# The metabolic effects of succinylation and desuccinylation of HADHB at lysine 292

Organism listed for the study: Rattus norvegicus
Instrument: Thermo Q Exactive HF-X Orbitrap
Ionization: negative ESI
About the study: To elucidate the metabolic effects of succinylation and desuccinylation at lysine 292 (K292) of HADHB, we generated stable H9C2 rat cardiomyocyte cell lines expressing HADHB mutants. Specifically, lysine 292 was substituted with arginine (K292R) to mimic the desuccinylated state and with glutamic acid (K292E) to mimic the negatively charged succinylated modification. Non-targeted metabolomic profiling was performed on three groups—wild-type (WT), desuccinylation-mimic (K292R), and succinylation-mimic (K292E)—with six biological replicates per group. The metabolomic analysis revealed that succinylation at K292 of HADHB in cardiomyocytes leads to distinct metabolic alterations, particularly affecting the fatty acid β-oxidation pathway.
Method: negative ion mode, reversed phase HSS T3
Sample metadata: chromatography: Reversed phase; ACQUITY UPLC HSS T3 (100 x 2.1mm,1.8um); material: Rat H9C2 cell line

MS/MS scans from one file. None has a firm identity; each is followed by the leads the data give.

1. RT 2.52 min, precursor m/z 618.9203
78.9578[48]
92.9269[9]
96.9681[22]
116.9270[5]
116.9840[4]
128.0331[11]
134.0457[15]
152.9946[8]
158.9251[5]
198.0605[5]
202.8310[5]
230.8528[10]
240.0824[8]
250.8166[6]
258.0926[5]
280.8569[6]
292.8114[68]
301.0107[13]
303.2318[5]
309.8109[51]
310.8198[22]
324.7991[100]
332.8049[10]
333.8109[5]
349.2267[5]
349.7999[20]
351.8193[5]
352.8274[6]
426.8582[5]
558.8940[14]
Reads as inorganic or metal-containing ion.

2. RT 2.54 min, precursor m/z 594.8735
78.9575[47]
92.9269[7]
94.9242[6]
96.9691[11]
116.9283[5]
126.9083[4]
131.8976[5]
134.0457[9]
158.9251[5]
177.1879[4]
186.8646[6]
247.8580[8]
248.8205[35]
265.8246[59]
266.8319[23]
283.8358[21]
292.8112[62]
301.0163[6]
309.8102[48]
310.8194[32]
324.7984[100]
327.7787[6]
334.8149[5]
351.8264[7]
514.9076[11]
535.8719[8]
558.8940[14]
Reads as inorganic or metal-containing ion.

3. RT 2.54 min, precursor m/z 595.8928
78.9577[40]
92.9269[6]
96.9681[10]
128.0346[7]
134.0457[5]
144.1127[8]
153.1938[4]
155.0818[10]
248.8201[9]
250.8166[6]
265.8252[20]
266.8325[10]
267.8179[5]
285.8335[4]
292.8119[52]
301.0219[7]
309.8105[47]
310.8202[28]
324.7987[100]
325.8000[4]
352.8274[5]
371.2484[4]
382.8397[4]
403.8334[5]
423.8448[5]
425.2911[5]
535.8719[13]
Reads as inorganic or metal-containing ion.

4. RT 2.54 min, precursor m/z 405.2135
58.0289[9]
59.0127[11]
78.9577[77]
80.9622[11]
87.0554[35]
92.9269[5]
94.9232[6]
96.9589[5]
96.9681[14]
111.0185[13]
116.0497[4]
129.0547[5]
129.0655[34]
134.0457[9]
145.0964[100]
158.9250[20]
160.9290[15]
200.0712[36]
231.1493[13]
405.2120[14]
Likely formula C20H30N4O5 ([M-H]-, ion C20H29N4O5-).
Chance of each structure for C20H30N4O5 [M-H]-: CC(=O)NC(C)C(=O)NC(Cc1ccccc1)C(=O)NC(CCCCN)C(=O)O (in silico) (8%); CC(=O)NC(Cc1ccccc1)C(=O)NC(C)C(=O)NC(CCCCN)C(=O)O (in silico) (3%); something else (89%)

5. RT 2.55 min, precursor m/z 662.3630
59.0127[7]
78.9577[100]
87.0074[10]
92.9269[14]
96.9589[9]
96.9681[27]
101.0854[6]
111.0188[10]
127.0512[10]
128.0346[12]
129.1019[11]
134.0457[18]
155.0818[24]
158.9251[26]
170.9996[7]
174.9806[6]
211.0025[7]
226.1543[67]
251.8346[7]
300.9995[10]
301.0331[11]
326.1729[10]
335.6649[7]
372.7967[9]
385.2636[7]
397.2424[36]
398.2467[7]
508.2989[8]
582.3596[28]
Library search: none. No formula scored well. Fragments with one fitting formula: 155.0818 C7H11N2O2-, 128.0346 C5H6NO3-, 111.0188 C4H3N2O2-, 87.0074 C3H3O3-, 59.0127 C2H3O2-.

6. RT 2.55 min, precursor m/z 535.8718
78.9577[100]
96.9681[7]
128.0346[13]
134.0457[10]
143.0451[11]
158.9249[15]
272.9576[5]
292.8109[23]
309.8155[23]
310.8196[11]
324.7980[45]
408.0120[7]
Reads as inorganic or metal-containing ion.

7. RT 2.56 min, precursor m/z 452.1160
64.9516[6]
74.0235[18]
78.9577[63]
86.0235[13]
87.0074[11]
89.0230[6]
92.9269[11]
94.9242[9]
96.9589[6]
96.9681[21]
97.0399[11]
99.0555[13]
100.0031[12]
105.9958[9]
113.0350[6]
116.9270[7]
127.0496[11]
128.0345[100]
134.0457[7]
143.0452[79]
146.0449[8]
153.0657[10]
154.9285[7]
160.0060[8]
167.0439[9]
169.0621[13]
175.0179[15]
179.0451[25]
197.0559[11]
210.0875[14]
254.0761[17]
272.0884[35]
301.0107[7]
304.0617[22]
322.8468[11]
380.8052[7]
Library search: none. No formula scored well. Fragments with one fitting formula: 143.0452 C5H7N2O3-, 128.0345 C5H6NO3-, 127.0496 C5H7N2O2-, 100.0031 C3H2NO3-, 99.0555 C4H7N2O-, 97.0399 C4H5N2O-, 86.0235 C3H4NO2-, 74.0235 C2H4NO2-.

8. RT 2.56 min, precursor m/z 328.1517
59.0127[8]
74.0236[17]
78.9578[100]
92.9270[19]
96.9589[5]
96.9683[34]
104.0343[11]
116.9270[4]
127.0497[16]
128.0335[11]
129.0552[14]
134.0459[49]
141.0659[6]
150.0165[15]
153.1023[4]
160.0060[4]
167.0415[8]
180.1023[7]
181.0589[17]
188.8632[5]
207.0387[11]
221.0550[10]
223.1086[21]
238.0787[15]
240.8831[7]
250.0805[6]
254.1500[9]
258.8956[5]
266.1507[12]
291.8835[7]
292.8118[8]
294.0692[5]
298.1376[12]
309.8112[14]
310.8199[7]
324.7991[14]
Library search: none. No formula scored well. Fragments with one fitting formula: 141.0659 C6H9N2O2-, 129.0552 C6H9O3-, 127.0497 C5H7N2O2-, 104.0343 C3H6NO3-, 74.0236 C2H4NO2-, 59.0127 C2H3O2-.

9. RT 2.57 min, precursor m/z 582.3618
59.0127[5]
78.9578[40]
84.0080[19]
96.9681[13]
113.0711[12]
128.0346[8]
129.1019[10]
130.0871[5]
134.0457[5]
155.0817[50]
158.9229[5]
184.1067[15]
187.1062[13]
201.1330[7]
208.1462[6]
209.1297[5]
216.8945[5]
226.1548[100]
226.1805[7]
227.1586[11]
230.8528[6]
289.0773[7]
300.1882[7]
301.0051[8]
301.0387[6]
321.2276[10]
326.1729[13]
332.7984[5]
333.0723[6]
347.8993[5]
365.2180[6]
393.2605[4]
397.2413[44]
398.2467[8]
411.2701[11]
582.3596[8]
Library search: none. No formula scored well. Fragments with one fitting formula: 155.0817 C7H11N2O2-, 130.0871 C6H12NO2-, 128.0346 C5H6NO3-, 113.0711 C5H9N2O-, 84.0080 C3H2NO2-, 59.0127 C2H3O2-.

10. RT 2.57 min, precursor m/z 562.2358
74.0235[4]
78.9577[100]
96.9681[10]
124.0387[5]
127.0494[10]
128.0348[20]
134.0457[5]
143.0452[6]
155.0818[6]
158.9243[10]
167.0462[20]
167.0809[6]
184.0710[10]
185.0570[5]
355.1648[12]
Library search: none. No formula scored well. Fragments with one fitting formula: 155.0818 C7H11N2O2-, 143.0452 C5H7N2O3-, 128.0348 C5H6NO3-.

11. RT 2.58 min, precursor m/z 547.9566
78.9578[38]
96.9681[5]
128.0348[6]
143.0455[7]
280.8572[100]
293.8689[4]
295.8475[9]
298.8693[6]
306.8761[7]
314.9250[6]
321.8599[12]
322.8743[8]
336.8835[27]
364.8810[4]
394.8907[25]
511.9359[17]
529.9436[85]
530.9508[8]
Reads as inorganic or metal-containing ion.

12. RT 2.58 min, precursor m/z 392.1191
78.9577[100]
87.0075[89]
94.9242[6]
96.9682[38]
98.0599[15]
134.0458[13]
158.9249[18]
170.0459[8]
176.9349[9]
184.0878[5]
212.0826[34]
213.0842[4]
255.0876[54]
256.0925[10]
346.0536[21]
Main product ions: 134.0458 C4H8NO4-, 98.0599 C5H8NO-, 87.0075 C3H3O3-. Likely formula C15H23NO11 ([M-H]-, ion C15H22NO11-).

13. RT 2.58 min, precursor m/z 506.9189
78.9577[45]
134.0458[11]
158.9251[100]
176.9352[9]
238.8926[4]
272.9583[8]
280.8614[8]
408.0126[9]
Reads as inorganic or metal-containing ion.

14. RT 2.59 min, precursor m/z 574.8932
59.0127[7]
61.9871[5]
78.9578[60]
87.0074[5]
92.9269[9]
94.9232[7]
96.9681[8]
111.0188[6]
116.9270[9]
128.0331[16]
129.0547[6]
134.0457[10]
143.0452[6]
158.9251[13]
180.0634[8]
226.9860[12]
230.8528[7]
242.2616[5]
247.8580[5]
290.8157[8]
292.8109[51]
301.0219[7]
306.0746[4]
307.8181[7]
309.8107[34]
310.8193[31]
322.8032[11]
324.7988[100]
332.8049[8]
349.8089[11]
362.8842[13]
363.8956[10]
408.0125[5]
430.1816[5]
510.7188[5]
Reads as inorganic or metal-containing ion.

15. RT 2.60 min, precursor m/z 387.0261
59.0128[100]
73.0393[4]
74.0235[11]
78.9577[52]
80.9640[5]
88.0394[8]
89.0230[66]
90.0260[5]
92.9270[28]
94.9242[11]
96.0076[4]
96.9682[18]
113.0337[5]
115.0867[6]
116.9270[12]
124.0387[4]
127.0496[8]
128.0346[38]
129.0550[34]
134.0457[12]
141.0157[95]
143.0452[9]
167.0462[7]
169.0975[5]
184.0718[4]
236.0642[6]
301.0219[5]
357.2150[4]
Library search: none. No formula scored well. Fragments with one fitting formula: 143.0452 C5H7N2O3-, 129.0550 C6H9O3-, 128.0346 C5H6NO3-, 127.0496 C5H7N2O2-, 89.0230 C3H5O3-, 88.0394 C3H6NO2-, 74.0235 C2H4NO2-, 59.0128 C2H3O2-.

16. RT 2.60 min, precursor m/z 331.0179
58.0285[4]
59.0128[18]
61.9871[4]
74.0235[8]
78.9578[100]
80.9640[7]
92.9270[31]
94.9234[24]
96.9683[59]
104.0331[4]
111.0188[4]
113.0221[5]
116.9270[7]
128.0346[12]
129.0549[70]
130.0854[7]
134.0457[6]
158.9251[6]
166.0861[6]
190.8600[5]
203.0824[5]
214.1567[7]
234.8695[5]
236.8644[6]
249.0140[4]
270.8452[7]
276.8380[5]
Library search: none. Candidate ion formulas, none certain: C7H12N2O11P- (48% of fragment height). Fragments with one fitting formula: 129.0549 C6H9O3-, 128.0346 C5H6NO3-, 74.0235 C2H4NO2-, 59.0128 C2H3O2-.
